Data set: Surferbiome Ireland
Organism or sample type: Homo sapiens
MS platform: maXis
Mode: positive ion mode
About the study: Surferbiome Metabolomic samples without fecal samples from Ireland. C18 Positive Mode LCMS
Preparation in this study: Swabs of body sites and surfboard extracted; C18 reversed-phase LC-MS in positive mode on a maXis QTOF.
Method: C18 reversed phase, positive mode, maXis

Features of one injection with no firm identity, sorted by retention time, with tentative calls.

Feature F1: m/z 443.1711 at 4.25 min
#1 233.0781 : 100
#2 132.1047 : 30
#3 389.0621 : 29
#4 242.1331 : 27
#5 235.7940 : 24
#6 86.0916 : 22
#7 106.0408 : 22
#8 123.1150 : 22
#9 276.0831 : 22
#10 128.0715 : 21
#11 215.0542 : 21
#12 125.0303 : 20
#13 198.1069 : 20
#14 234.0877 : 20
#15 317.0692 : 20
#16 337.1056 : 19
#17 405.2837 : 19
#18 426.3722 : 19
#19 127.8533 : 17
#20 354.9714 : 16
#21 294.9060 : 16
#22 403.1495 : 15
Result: Fragments with one fitting formula: 128.0715 C6H10NO2+.

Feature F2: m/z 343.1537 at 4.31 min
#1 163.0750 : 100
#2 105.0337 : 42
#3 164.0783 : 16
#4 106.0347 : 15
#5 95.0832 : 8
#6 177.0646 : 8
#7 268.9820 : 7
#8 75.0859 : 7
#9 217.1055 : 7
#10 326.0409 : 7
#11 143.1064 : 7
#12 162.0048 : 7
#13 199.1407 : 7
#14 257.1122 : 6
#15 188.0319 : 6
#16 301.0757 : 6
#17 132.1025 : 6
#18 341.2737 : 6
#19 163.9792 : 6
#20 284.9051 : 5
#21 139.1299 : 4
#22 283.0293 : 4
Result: Tentatively Di(propylene glycol) dibenzoate, CC(COCC(C)OC(=O)c1ccccc1)OC(=O)c1ccccc1 (C20H22O5, [M+H]+). This scan alone may not settle the call. Confidence 0.57.
Assigned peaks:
m/z 163.0750 C10H11O2+ (loss of C10H12O3)
m/z 143.1064 C8H15O2+
m/z 105.0337 C7H5O+
Candidates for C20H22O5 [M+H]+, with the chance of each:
Di(propylene glycol) dibenzoate, CC(COCC(C)OC(=O)c1ccccc1)OC(=O)c1ccccc1: 0.57
2-(2-benzoyloxypropoxy)propyl benzoate, CC(COC(=O)c1ccccc1)OCC(C)OC(=O)c1ccccc1: 0.07
3-(3-benzoyloxypropoxy)propyl benzoate, O=C(OCCCOCCCOC(=O)c1ccccc1)c1ccccc1: 0.06
something else: 0.30

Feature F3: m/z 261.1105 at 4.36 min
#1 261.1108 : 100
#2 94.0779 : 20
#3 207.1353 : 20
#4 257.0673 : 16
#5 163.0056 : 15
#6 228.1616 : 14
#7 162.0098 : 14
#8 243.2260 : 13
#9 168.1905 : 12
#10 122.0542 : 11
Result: Tentative composition C13H18NaO4+. Another ion of the same compound would help confirm this.

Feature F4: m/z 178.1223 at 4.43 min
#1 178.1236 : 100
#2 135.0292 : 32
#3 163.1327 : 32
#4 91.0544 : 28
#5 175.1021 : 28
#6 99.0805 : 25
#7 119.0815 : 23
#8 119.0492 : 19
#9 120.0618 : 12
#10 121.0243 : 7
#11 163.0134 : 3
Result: Tentative composition C11H16NO+. This scan alone may not settle the call.

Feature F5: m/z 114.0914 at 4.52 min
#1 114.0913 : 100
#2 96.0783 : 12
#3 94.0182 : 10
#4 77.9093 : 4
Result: Composition C6H12NO+; not identified further.

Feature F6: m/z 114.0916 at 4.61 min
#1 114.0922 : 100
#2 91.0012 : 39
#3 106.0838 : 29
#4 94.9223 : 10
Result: Composition C6H12NO+; not identified further.

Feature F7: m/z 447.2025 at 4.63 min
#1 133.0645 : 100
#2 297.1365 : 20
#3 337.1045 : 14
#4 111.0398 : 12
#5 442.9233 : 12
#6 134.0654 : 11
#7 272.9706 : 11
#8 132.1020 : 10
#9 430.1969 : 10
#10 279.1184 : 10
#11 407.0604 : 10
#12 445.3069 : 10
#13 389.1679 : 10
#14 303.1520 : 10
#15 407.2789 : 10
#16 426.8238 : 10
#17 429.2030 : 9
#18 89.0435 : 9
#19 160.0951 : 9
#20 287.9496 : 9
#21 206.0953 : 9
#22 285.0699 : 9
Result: Tentative composition C24H31O8+. Confidence 0.85.
Assigned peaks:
m/z 430.1969 C24H30O7+•
m/z 133.0645 C9H9O+

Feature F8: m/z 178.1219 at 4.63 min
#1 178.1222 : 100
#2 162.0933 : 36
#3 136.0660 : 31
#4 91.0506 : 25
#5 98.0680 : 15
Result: Tentative composition C11H16NO+. This scan alone may not settle the call.

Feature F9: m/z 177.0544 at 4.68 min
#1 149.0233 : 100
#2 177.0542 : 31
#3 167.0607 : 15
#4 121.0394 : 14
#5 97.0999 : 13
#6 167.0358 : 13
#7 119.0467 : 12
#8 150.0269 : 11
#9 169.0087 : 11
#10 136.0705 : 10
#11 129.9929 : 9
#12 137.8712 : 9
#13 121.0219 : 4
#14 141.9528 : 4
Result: Tentative composition C10H9O3+. Confidence 0.70.
Assigned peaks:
m/z 177.0542 C10H9O3+ (precursor)
m/z 149.0233 C8H5O3+ (loss of C2H4)

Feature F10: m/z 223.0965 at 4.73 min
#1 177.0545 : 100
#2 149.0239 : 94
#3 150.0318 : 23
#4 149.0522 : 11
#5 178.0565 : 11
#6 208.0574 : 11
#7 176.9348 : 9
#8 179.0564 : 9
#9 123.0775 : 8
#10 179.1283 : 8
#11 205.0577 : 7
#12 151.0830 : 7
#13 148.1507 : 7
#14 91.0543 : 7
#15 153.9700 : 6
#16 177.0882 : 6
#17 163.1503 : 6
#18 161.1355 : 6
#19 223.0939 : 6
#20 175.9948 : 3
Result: Likely Diethyl phthalate, CCOC(=O)c1ccccc1C(=O)OCC (C12H14O4, [M+H]+). This scan alone may not settle the call. Confidence 0.80.
Assigned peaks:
m/z 223.0939 C12H15O4+ (precursor)
m/z 177.0545 C10H9O3+ (loss of C2H6O)
m/z 150.0318 C8H6O3+•
m/z 149.0239 C8H5O3+ (loss of C4H10O)
m/z 91.0543 C7H7+ (loss of C5H8O4)
Candidates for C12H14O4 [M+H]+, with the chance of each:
Diethyl phthalate, CCOC(=O)c1ccccc1C(=O)OCC: 0.80
something else: 0.20

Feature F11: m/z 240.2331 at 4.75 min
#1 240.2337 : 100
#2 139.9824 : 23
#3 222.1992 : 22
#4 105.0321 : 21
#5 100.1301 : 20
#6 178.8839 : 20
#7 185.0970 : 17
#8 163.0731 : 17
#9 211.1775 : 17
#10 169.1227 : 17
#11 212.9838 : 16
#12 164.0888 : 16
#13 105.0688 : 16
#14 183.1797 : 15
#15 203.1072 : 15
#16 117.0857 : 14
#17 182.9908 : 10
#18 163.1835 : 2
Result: Tentative composition C15H30NO+. May be an in-source fragment.

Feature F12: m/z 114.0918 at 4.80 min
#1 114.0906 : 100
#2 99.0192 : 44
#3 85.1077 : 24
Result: Tentative composition C6H12NO+. This scan alone may not settle the call.

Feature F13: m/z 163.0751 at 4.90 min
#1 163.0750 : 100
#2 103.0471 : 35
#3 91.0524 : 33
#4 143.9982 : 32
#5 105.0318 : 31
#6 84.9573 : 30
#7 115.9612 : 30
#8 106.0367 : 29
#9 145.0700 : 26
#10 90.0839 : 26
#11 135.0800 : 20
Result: Tentative composition C10H11O2+. May be an in-source fragment. Some main peaks are unassigned, so the spectrum may be mixed.

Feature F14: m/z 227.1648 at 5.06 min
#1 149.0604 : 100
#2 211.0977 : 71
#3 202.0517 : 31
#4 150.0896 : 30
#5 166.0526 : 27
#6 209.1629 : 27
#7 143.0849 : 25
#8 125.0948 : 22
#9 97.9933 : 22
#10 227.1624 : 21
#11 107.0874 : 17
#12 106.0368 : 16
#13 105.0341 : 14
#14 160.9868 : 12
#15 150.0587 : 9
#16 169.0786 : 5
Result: Tentative composition C13H23O3+. This scan alone may not settle the call. Some main peaks are unassigned, so the spectrum may be mixed.

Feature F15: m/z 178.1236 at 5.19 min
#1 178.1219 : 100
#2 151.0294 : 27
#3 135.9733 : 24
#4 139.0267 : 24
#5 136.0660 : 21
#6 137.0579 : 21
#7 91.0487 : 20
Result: Tentative composition C11H16NO+. This scan alone may not settle the call.

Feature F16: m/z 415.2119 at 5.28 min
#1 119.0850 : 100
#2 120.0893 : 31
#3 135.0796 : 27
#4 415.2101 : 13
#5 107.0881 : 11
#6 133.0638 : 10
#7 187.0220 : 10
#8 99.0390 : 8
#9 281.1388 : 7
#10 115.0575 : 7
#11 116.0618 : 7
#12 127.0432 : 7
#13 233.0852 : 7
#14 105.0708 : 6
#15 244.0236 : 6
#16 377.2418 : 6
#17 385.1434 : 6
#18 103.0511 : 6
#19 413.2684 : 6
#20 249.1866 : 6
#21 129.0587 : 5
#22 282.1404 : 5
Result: Likely formula C22H32O6 ([M+Na]+, ion C22H32NaO6+). Confidence 0.79.
Assigned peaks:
m/z 415.2101 C22H32NaO6+ (precursor)
m/z 281.1388 C15H21O5+ (loss of C7H11NaO)
m/z 187.0220 C5H8NaO6+
m/z 135.0796 C9H11O+
m/z 133.0638 C9H9O+
m/z 119.0850 C9H11+
m/z 105.0708 C8H9+
Candidates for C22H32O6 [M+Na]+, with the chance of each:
CC(=O)OCC(=CC(=O)O)CCC1C(C=O)=CC(O)C2C(C)(C)CCCC12C: 0.31
something else: 0.69

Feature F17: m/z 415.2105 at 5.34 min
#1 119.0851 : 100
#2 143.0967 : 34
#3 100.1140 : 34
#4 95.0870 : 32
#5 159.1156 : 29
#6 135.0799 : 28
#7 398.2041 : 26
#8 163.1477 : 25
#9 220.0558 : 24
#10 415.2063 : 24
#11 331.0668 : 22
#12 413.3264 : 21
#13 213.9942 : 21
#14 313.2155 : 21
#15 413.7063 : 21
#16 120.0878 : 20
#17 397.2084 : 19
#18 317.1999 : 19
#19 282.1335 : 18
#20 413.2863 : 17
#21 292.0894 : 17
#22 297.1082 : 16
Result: Tentative composition C22H32NaO6+. Some main peaks are unassigned, so the spectrum may be mixed.

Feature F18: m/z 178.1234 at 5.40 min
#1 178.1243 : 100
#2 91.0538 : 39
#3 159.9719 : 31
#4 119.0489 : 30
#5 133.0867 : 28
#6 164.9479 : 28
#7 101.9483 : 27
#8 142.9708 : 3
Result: Mass differences fit C3H9N to 119.0489. Fragments with one fitting formula: 91.0538 C7H7+. Often a marker: 91.0538 (benzyl or tropylium); isomers are possible.

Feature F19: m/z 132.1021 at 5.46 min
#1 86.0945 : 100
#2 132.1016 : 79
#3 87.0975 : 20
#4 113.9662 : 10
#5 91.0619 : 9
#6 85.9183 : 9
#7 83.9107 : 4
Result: Composition C6H14NO2+; not identified further. This scan alone may not settle the call.

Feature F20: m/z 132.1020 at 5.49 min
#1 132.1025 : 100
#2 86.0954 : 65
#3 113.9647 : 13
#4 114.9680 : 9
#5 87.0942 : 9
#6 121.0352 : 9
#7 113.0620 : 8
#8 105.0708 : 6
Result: [M+H]+ of C6H13NO2; a weak lead is Leucine, CC(C)CC(N)C(=O)O or something close to it. Likely class: Carboxylic acids and derivatives. This scan alone may not settle the call. Confidence 0.56.
Assigned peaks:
m/z 132.1025 C6H14NO2+ (precursor)
m/z 86.0954 C5H12N+ (loss of CH2O2)
Candidates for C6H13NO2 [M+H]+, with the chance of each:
Leucine, CC(C)CC(N)C(=O)O: 0.56
Isoleucine, CCC(C)C(N)C(=O)O: 0.06
something else: 0.38

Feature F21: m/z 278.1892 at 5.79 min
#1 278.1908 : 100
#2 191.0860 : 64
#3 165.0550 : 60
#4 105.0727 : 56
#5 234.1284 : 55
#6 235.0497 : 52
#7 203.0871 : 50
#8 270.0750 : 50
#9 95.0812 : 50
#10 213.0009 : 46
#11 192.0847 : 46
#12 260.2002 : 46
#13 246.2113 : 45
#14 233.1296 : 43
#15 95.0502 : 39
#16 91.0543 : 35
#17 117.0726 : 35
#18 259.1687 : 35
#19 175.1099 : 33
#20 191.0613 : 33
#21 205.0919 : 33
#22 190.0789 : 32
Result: Mass differences fit C2H7N to 233.1296. Fragments with one fitting formula: 91.0543 C7H7+. Often a marker: 91.0543 (benzyl or tropylium); isomers are possible.

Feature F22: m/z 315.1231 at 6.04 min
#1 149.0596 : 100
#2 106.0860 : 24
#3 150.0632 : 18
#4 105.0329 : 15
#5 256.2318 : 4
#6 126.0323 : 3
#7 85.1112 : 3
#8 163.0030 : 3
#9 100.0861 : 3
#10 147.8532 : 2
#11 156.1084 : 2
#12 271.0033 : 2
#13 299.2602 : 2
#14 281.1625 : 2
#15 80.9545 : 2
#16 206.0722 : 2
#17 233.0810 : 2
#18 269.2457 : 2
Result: Tentative composition C18H19O5+. This scan alone may not settle the call. Confidence 0.74.
Assigned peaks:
m/z 149.0596 C9H9O2+ (loss of C9H10O3)
m/z 105.0329 C7H5O+
Candidates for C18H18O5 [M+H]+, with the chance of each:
Diethylene glycol dibenzoate, O=C(OCCOCCOC(=O)c1ccccc1)c1ccccc1: 0.27
something else: 0.73
